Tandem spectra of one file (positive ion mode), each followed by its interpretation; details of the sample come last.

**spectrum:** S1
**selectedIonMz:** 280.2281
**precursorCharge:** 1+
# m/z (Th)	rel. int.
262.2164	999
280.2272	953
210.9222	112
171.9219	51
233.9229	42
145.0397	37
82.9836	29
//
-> Unknown. Observed at 3363 s.

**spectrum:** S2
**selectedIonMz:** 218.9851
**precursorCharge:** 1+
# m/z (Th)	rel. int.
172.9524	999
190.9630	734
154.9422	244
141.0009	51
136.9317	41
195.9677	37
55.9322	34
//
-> Likely inorganic or metal-containing ion. Observed at 3363 s.

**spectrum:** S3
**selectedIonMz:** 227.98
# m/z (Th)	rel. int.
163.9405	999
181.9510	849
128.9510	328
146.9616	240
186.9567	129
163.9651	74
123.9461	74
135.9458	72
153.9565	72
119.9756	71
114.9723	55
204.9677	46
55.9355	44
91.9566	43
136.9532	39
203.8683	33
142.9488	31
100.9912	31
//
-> Likely inorganic or metal-containing ion. Observed at 3364 s.

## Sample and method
Organism: Streptomyces coelicolor
Acquired on: Diones UltiMate 3000
Preparation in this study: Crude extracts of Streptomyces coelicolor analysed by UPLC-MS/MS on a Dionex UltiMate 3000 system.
Title: Streptomyces data August 2019
